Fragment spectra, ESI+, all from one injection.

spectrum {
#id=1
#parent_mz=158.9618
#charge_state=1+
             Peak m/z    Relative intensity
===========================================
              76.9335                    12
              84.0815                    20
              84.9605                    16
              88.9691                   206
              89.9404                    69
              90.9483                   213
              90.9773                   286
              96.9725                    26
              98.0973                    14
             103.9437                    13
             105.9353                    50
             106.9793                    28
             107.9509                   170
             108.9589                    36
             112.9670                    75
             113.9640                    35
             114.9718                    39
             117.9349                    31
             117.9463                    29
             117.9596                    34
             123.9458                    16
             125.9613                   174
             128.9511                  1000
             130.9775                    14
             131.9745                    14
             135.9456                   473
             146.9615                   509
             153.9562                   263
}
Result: Reads as inorganic or metal-containing ion. Confidence 0.80. tR 20 s.

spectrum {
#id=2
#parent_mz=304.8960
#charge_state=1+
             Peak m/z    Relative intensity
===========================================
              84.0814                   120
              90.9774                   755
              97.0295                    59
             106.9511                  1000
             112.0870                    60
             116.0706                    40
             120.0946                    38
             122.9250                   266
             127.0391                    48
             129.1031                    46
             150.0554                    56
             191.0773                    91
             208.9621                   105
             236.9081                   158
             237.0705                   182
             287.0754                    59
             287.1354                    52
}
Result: Reads as inorganic or metal-containing ion. Confidence 0.80. tR 20 s.

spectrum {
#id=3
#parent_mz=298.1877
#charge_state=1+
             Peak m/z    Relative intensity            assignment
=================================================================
             133.0766                    13
             136.0620                    42             C5H6N5+
             148.0874                    22
             165.0896                    30
             166.0976                   110           C8H12N3O+
             178.0978                   109           C9H12N3O+
             193.1088                   500           C9H13N4O+
             194.0932                    36
             195.1237                    25
             222.0869                    12
             229.9808                    34
             239.1142                  1000 C10H15N4O3+ loss of C3H9N
             298.1874                   183 C13H24N5O3+ precursor
}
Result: Tentative composition C13H24N5O3+. Confidence 0.76. tR 21 s.
Possible structures for C13H24N5O3 [M]+ (probability): 26% Diphthamide, C[N+](C)(C)C(CCc1nc(CC(N)C(=O)O)c[nH]1)C(N)=O | 74% none of these

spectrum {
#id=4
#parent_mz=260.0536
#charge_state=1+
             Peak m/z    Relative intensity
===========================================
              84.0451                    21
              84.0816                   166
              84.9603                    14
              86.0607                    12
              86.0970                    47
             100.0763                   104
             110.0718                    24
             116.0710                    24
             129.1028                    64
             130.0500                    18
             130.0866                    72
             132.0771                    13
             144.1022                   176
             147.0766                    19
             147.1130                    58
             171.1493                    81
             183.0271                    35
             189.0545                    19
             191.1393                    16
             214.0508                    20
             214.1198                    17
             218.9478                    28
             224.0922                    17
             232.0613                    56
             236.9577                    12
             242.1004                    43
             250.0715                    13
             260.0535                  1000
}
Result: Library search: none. Tentative formulas, best first: C9H14N3O2S2+, score 0.13. Small ions: 130.0500 C5H8NO3+, 116.0710 C5H10NO2+, 100.0763 C5H10NO+, 86.0607 C4H8NO+, 84.0451 C4H6NO+. tR 22 s.

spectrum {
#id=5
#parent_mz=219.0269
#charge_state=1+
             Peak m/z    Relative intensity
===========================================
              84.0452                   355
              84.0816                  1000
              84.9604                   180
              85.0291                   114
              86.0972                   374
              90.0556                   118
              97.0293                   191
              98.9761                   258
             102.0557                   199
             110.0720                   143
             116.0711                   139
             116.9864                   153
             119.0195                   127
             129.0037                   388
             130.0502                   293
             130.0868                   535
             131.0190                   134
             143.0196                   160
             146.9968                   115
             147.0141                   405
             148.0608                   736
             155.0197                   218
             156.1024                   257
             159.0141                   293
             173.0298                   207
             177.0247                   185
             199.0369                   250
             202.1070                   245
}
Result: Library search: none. No formula scored well. Small ions: 130.0502 C5H8NO3+, 102.0557 C4H8NO2+, 97.0293 C5H5O2+, 90.0556 C3H8NO2+, 85.0291 C4H5O2+, 84.0452 C4H6NO+. Possible markers: 84.0452 (glutamate or glutamine fragment). tR 22 s.

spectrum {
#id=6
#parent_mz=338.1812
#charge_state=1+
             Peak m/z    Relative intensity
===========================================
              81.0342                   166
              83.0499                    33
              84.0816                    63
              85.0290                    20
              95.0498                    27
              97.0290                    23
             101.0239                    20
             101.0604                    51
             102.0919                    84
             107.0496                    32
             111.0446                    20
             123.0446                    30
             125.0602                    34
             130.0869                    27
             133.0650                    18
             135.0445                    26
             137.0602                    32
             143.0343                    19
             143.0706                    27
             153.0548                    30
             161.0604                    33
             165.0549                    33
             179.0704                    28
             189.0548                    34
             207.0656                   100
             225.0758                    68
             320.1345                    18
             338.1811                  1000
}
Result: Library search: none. No formula scored well. Small ions: 143.0706 C7H11O3+, 130.0869 C6H12NO2+, 125.0602 C7H9O2+, 123.0446 C7H7O2+, 111.0446 C6H7O2+, 107.0496 C7H7O+, 102.0919 C5H12NO+, 101.0604 C5H9O2+, 101.0239 C4H5O3+, 97.0290 C5H5O2+, 95.0498 C6H7O+, 85.0290 C4H5O2+, 84.0816 C5H10N+, 83.0499 C5H7O+, 81.0342 C5H5O+. Possible markers: 84.0816 (lysine or pipecolate immonium). tR 22 s.

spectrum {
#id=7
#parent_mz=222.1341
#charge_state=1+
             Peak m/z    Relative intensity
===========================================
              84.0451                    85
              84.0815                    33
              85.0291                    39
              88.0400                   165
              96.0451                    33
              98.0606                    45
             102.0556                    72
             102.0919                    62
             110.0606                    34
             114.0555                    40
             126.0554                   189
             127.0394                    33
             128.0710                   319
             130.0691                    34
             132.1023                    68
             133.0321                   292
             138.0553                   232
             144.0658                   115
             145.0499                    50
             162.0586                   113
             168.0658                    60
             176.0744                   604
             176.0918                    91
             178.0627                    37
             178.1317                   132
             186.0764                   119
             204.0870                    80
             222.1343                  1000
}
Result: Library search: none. No formula scored well. Neutral losses: C2H6O to 176.0918. Small ions: 132.1023 C6H14NO2+, 102.0919 C5H12NO+, 102.0556 C4H8NO2+, 88.0400 C3H6NO2+, 84.0815 C5H10N+. tR 23 s.

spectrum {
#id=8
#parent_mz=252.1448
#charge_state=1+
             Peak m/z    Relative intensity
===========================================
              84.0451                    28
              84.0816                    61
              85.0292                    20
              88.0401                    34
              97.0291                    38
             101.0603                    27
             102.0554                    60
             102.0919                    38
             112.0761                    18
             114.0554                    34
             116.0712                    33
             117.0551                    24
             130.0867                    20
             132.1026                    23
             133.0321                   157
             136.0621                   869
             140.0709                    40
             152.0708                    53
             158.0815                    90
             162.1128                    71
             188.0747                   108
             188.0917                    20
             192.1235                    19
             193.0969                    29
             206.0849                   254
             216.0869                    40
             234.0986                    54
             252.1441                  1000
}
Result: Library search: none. No formula scored well. Small ions: 136.0621 C5H6N5+, 102.0554 C4H8NO2+, 84.0816 C5H10N+. Possible markers: 136.0621 (protonated adenine). tR 23 s.

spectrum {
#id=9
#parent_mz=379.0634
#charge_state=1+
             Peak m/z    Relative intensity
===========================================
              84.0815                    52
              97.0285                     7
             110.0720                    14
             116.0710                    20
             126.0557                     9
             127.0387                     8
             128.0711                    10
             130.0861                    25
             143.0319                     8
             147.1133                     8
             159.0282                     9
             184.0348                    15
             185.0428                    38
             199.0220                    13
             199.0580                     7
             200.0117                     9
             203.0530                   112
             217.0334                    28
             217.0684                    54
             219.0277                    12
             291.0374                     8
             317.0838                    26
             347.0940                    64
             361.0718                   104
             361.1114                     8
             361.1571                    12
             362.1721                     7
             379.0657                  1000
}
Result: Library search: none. No formula scored well. Small ions: 147.1133 C6H15N2O2+, 128.0711 C6H10NO2+, 126.0557 C6H8NO2+, 116.0710 C5H10NO2+, 84.0815 C5H10N+. Possible markers: 84.0815 (lysine or pipecolate immonium). tR 23 s.

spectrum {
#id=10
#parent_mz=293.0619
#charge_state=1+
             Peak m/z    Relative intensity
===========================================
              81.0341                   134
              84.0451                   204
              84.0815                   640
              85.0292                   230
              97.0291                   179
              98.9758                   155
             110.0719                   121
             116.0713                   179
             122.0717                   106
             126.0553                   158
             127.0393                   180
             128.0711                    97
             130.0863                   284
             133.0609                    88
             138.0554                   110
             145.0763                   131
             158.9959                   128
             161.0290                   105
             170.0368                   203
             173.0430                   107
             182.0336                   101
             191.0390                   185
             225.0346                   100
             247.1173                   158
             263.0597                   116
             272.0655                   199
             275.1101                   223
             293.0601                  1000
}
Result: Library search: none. No formula scored well. Small ions: 127.0393 C6H7O3+, 85.0292 C4H5O2+, 84.0815 C5H10N+, 84.0451 C4H6NO+, 81.0341 C5H5O+. Possible markers: 84.0815 (lysine or pipecolate immonium), 84.0451 (glutamate or glutamine fragment). tR 25 s.

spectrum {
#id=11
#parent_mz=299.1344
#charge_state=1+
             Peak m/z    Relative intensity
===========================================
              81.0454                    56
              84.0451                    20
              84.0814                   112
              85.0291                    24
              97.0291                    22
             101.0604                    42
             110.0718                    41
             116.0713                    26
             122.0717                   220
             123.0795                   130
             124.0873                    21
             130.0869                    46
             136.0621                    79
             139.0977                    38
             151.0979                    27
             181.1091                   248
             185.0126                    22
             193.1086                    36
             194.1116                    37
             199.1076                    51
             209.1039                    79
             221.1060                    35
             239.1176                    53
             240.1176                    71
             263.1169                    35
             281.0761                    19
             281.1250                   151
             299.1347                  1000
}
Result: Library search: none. Tentative formulas, best first: C12H19N4O5+, score 0.59. If right, neutral C12H18N4O5, [M+H]+. Under C12H19N4O5+: fragment formulas: 281.1250 C12H17N4O4+, 209.1039 C9H13N4O2+, 199.1076 C9H15N2O3+, 181.1091 C8H13N4O+, 139.0977 C6H11N4+, 130.0869 C6H12NO2+, 124.0873 C6H10N3+, 122.0717 C6H8N3+, 116.0713 C5H10NO2+, 110.0718 C5H8N3+, 101.0604 C5H9O2+, 97.0291 C5H5O2+, 85.0291 C4H5O2+, 84.0814 C5H10N+, 84.0451 C4H6NO+, 81.0454 C4H5N2+. Neutral losses: H2O to 281.1250. tR 25 s.

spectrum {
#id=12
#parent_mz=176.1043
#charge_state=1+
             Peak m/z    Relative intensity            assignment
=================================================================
              76.0765                    53            C3H10NO+
              83.0498                    17
              84.0815                    35
              84.9604                   118
              86.0609                    15
              88.0400                    20
              97.0766                    18
             101.0603                    93 C5H9O2+ loss of CH5N3O
             102.0556                    15
             102.9707                    14
             112.0762                    87
             112.1126                    17
             113.0715                   617 C5H9N2O+ loss of CH5NO2
             114.0554                   119 C5H8NO2+ loss of CH6N2O
             115.0871                   204 C5H11N2O+ loss of CH3NO2
             116.0711                   126 C5H10NO2+ (*CCCC(N)C(=O)O)
             117.0551                    25
             128.0710                    23
             130.0867                    78
             134.0451                    19
             140.1072                    84
             141.0661                    30
             142.0500                    16
             143.9972                    14
             158.0814                    24
             158.1175                    21
             159.0767                  1000 C6H11N2O3+ loss of NH3
             176.1037                    26 C6H14N3O3+ precursor
}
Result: Likely Citrulline, NC(=O)NCCCC(N)C(=O)O (C6H13N3O3, [M+H]+). Confidence 0.88. tR 26 s.
Possible structures for C6H13N3O3 [M+H]+ (probability): 88% Citrulline, NC(=O)NCCCC(N)C(=O)O | 12% none of these

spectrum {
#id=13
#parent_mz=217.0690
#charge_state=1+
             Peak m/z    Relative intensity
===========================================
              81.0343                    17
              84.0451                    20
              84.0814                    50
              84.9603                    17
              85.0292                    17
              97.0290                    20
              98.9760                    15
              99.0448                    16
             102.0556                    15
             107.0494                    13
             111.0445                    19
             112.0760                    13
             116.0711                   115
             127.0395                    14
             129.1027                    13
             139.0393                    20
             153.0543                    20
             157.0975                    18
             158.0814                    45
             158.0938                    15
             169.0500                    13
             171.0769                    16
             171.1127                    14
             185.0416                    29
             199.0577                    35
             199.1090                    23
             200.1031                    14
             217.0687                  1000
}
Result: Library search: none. No formula scored well. Neutral losses: CH2O2 + H2O to 153.0543. Small ions: 171.0769 C7H11N2O3+, 139.0393 C7H7O3+, 112.0760 C6H10NO+, 107.0494 C7H7O+, 84.0451 C4H6NO+, 81.0343 C5H5O+. Possible markers: 84.0451 (glutamate or glutamine fragment). tR 26 s.

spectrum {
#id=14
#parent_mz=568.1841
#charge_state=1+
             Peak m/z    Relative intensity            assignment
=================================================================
             150.1492                    14
             168.0026                    14
             185.0434                    49          C6H10NaO5+
             215.1968                    17
             226.0705                    17
             244.0794                   622         C8H15NNaO6+
             278.7800                    17
             347.0952                  1000        C12H20NaO10+
             363.0904                    19
             365.1064                    21
             406.1299                    19
             568.1844                   319 C20H35NNaO16+ precursor
}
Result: [M+Na]+ of C20H35NO16; probably Glycan Lacto-N-triaose, CC(=O)NC1C(OC2C(O)C(CO)OC(OC3C(CO)OC(O)C(O)C3O)C2O)OC(CO)C(O)C1O or a near isomer. Confidence 0.74. tR 26 s.

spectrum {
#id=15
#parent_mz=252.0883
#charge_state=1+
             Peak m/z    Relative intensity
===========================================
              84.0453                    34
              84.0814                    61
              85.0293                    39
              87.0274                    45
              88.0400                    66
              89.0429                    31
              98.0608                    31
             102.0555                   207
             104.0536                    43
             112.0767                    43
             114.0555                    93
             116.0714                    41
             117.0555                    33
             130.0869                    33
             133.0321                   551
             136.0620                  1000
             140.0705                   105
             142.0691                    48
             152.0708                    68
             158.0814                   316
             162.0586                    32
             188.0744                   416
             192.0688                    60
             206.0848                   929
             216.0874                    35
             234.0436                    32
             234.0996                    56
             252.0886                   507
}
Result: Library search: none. No formula scored well. Small ions: 114.0555 C5H8NO2+, 102.0555 C4H8NO2+, 88.0400 C3H6NO2+, 84.0814 C5H10N+. tR 26 s.

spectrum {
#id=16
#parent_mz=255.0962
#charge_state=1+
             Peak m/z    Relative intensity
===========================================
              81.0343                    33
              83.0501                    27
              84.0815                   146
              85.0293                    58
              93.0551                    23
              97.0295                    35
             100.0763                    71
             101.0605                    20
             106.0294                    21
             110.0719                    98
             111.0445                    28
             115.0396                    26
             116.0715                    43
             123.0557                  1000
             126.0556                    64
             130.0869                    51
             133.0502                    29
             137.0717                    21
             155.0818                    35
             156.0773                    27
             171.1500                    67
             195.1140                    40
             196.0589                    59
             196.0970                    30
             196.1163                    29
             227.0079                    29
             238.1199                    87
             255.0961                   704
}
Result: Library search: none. No formula scored well. Small ions: 130.0869 C6H12NO2+, 126.0556 C6H8NO2+, 123.0557 C6H7N2O+, 100.0763 C5H10NO+, 85.0293 C4H5O2+, 84.0815 C5H10N+. tR 27 s.

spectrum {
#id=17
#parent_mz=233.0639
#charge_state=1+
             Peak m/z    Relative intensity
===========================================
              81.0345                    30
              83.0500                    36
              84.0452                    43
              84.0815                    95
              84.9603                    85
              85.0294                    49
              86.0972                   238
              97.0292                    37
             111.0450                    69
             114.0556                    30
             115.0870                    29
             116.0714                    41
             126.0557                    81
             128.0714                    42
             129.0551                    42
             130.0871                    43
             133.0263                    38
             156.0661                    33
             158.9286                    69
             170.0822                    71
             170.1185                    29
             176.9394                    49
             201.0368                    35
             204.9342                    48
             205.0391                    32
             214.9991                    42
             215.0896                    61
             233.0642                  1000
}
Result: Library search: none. No formula scored well. Small ions: 156.0661 C7H10NO3+, 128.0714 C6H10NO2+, 126.0557 C6H8NO2+, 114.0556 C5H8NO2+, 97.0292 C5H5O2+, 84.0452 C4H6NO+, 83.0500 C5H7O+, 81.0345 C5H5O+. Possible markers: 84.0452 (glutamate or glutamine fragment). tR 27 s.

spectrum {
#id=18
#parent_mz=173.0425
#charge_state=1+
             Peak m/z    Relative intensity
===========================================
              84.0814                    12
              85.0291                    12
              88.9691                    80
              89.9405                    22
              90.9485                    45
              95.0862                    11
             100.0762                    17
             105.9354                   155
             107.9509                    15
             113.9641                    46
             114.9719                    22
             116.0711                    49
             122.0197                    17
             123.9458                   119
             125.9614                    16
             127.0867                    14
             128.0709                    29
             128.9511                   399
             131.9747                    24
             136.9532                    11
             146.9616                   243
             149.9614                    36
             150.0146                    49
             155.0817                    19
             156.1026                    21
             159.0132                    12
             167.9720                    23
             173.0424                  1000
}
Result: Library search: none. No formula scored well. tR 27 s.

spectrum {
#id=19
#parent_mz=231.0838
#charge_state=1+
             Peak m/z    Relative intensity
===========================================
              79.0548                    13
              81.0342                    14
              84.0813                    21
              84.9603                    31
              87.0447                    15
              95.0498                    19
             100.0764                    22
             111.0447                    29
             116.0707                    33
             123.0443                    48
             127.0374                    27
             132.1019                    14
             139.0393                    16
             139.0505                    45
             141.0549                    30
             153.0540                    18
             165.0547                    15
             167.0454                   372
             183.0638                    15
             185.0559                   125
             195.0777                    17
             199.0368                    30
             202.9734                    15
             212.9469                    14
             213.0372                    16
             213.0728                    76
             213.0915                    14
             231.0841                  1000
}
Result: Tentative composition C8H16NaO6+. This spectrum alone may not be enough to confirm it. tR 29 s.

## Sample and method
Organism or sample type: Mus musculus
Instrument: Q Exactive
Preparation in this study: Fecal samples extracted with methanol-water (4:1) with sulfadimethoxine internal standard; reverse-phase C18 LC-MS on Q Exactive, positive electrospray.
Run details: health: healthy; method: C18 reverse phase, positive ESI, Q Exactive; extract: methanol-water (4:1); time: day 96; treatment: iron-enriched diet (0.6% Fe); material: feces
Title: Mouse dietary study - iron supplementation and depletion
Keywords: Dietary study, iron, metals
Accession: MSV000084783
